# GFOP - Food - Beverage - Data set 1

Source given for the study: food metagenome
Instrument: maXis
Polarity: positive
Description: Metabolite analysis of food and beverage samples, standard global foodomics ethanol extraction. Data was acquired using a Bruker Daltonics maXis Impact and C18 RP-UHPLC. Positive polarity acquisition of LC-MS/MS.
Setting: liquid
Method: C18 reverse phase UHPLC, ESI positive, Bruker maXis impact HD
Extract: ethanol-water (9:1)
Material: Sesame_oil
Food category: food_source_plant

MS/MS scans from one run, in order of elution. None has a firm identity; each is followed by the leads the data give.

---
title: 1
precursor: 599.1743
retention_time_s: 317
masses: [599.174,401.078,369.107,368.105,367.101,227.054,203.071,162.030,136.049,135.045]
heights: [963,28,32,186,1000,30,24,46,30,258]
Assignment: Fragment formulas: 367.101 C15H20NaO9+, 135.045 C8H7O2+. Ion C28H32NaO13+, likely [M+Na]+ of C28H32O13; structure open. (p = 0.89)

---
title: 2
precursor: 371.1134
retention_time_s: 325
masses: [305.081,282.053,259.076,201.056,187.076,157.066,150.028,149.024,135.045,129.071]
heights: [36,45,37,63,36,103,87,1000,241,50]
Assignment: Tentatively OC1OCC2C(c3ccc4c(c3)OCO4)OC(c3ccc4c(c3)OCO4)C12 or a related isomer (C20H18O7, [M+H]+). (p = 0.51).
Ranked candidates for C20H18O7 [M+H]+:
  Sesaminone, O=C(c1ccc2c(c1)OCO2)C1COC(c2ccc3c(c2)OCO3)C1CO 15%
  4-Hydroxysesamin, OC1OC(c2ccc3c(c2)OCO3)C2COC(c3ccc4c(c3)OCO4)C12 9%
  paulownin, OC12COC(c3ccc4c(c3)OCO4)C1COC2c1ccc2c(c1)OCO2 7%
  OC1OCC2C(c3ccc4c(c3)OCO4)OC(c3ccc4c(c3)OCO4)C12 3%
  OC1(c2ccc3c(c2)OCO3)OCC2C(c3ccc4c(c3)OCO4)OCC21 (in silico) 3%
  something else 63%

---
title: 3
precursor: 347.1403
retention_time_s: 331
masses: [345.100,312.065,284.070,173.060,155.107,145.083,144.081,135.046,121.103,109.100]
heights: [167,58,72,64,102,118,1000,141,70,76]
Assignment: Fragments with one fitting formula: 144.081 C10H10N+, 121.103 C9H13+.

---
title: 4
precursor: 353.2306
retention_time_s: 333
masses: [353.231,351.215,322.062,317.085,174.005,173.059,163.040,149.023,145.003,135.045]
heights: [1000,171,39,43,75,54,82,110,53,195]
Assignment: Unassigned.

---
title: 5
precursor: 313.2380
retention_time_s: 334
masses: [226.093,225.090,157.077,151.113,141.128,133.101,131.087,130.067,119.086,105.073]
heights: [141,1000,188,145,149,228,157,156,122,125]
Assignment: Tentative composition C18H33O4+. Some main peaks are unassigned, so the spectrum may be mixed.

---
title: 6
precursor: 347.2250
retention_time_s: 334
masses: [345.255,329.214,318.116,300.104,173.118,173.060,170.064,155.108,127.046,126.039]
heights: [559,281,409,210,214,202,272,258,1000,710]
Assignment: Neutral losses: H2O to 329.214.

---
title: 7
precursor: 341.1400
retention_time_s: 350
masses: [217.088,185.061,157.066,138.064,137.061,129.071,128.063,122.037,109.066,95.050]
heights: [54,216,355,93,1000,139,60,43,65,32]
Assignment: [M+H]+ of C20H20O5; best candidate, uncertain: COc1cc(Cc2ccc(Cc3ccc(O)c(OC)c3)o2)ccc1O. (p = 0.54).
Ranked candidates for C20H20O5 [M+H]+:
  COc1cc(Cc2ccc(Cc3ccc(O)c(OC)c3)o2)ccc1O 54%
  something else 46%

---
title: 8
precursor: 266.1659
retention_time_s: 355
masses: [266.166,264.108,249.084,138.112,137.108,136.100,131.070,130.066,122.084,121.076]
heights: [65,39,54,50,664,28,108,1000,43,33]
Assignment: Formula candidates: C17H20N3+ (49% of fragment height). If right, neutral C17H19N3, [M+H]+. Fragments with one fitting formula: 130.066 C9H8N+. Often a marker: 130.066 (indole methylene); isomers are possible.

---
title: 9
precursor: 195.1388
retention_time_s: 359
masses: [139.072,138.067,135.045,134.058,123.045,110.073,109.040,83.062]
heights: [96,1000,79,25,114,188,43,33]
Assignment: Ion formula C12H19O2+; adduct and structure open. This scan alone may not settle the call.

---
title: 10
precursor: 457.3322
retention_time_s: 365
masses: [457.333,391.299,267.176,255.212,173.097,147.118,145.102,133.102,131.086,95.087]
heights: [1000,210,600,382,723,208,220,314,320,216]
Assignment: Tentative composition C29H45O4+. (p = 0.84).
Ranked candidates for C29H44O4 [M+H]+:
  CC(C)C1=CC(=O)OC1C(O)C(C)C1CCC2C3CC=C4CC(O)CCC4(C)C3CCC12C 10%
  something else 90%

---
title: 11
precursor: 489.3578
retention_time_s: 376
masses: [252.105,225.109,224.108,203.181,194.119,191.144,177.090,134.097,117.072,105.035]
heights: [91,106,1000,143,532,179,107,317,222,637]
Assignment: Tentative composition C30H49O5+. This scan alone may not settle the call. Some main peaks are unassigned, so the spectrum may be mixed.

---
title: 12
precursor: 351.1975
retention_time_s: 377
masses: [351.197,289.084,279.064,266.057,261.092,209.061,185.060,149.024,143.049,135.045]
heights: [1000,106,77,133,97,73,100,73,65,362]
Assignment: Tentative composition C18H32NaO3S+. This ion alone may not settle the call.

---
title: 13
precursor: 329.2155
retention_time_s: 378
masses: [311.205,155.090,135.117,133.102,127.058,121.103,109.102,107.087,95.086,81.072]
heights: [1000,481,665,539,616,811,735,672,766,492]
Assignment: Peaks explained: 311.205 C18H31O2S+, 121.103 C9H13+, 109.102 C8H13+, 95.086 C7H11+. Tentative composition C18H33O3S+. (p = 0.55)

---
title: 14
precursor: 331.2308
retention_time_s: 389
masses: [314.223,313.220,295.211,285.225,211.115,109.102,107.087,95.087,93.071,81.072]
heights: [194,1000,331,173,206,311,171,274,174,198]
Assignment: Ion C18H35O3S+, likely [M+H]+ of C18H34O3S; structure open. (p = 0.77).
Ranked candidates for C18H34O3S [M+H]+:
  O=C(O)CCCCCCCC1CCC(CCCCCCO)S1 (in silico) 7%
  8-[3-[(2R)-2-hydroxyoctyl]thiiran-2-yl]octanoic acid, CCCCCCC(O)CC1SC1CCCCCCCC(=O)O 4%
  something else 89%

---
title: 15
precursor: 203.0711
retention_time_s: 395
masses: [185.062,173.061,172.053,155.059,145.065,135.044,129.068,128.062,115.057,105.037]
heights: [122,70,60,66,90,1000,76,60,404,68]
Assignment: Ion C12H11O3+, likely [M+H]+ of C12H10O3; structure open. (p = 0.78)

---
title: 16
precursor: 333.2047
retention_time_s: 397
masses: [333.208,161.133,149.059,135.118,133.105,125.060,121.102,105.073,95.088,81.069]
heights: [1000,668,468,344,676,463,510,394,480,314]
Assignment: Ion formula C18H30NaO4+; adduct and structure open. This ion alone may not settle the call. (p = 0.98)

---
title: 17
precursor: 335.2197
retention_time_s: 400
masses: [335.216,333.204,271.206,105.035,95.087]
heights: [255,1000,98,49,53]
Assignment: Ion formula C18H32NaO4+; adduct and structure open. This ion alone may not settle the call.

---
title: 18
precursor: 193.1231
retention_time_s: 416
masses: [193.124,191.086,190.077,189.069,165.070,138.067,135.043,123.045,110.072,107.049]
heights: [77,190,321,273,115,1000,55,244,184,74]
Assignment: Tentative composition C12H17O2+. May be an in-source fragment.

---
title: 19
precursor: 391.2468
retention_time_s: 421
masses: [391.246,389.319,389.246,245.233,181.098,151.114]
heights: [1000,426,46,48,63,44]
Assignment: Ion formula C21H36NaO5+; adduct and structure open. This ion alone may not settle the call.

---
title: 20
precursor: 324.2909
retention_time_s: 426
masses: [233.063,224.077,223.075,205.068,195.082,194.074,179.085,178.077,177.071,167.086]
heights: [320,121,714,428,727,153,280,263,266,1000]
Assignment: Ion C20H38NO2+, likely [M+NH4]+ of C20H34O2; structure open. Some main peaks are unassigned, so the spectrum may be mixed.

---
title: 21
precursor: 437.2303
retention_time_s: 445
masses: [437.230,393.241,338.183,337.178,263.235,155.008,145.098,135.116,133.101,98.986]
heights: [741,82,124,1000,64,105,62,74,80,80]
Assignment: Fragments: 393.241 C24H34NaO3+, 337.178 C20H26NaO3+. Tentative composition C25H34NaO5+. (p = 0.66)

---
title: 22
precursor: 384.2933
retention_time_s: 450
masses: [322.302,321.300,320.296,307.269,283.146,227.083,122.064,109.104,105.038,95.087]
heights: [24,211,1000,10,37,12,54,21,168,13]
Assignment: Tentative composition C22H42NO2S+. (p = 0.58)

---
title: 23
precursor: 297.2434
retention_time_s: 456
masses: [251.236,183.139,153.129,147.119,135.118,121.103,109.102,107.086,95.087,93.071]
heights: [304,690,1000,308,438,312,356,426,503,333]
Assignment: Ion formula C18H33O3+; adduct and structure open. (p = 1.00)

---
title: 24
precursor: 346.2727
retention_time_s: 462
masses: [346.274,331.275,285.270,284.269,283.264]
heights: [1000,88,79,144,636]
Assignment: Likely the lipid NAE 18:2 (C20H37NO2, [M+Na]+). This ion alone may not settle the call. (p = 0.78)

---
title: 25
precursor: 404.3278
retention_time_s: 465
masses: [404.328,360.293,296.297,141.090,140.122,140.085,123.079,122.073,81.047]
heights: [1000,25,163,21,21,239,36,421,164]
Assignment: Fragment formulas: 360.293 C23H38NO2+, 296.297 C19H38NO+, 122.073 C6H8N3+. Ion C24H42N3O2+, likely [M+H]+ of C24H41N3O2; structure open. (p = 0.85).
Ranked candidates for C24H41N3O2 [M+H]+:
  CCCCCCCCC=CCCCCCCCC(=O)OCc1cnc(C)nc1N (in silico) 18%
  something else 82%

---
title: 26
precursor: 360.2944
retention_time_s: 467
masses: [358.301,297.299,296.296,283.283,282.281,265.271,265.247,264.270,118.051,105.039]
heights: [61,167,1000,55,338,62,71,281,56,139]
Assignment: Tentative composition C20H42NO2S+. This scan alone may not settle the call. (p = 0.72)

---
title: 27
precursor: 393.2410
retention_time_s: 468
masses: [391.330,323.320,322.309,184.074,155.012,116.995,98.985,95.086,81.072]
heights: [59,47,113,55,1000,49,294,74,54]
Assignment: Ion formula C19H38O6P+; adduct and structure open. (p = 0.99)

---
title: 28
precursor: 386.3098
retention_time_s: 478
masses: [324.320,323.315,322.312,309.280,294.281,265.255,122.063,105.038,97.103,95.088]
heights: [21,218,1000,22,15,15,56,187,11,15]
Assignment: Fragments: 322.312 C21H40NO+, 122.063 C4H12NOS+, 105.038 C4H9OS+. Ion C22H44NO2S+, likely [M+H]+ of C22H43NO2S; structure open. (p = 0.82).
Ranked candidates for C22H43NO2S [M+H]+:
  CCCCCCCCC=CCCCCCCCC(=O)NCCCS(C)=O (in silico) 19%
  something else 81%

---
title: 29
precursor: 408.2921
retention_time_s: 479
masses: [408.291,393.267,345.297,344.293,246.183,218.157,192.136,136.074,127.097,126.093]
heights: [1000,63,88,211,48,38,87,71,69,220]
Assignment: Ion C22H43NNaO2S+, likely [M+Na]+ of C22H43NO2S; structure open. This ion alone may not settle the call. (p = 0.76)

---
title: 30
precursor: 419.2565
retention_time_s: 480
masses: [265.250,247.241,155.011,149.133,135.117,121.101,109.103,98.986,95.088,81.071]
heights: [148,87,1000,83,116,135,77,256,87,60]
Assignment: Main product ions: 155.011 C3H8O5P+, 98.986 H4O4P+. Ion formula C21H40O6P+; adduct and structure open. Likely class: Glycerophospholipids. (p = 0.95)

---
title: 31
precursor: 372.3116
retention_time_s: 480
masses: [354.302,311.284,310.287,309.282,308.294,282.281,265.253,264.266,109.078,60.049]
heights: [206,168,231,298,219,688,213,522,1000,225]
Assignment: Tentative composition C21H42NO4+.

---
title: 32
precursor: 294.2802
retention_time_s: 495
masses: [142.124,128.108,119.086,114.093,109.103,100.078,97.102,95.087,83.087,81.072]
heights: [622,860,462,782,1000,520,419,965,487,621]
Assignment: Fragment formulas: 128.108 C7H14NO+, 109.103 C8H13+, 95.087 C7H11+. Tentatively the lipid FA 18:2 amide of methylamine (C19H35NO, [M+H]+). (p = 0.69)

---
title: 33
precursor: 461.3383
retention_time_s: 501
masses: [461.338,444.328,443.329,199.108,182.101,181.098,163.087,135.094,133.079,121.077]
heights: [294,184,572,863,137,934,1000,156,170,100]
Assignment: Tentative composition C25H46N2NaO4+. This scan alone may not settle the call. (p = 0.51)

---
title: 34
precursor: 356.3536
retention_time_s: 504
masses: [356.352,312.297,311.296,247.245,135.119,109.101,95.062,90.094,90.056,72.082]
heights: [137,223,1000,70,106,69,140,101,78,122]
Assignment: Formula candidates: C22H46NO2+ (49% of fragment height). If right, neutral C22H45NO2, [M+H]+. Neutral losses: C2H7N to 311.296. Fragments with one fitting formula: 135.119 C10H15+, 72.082 C4H10N+.
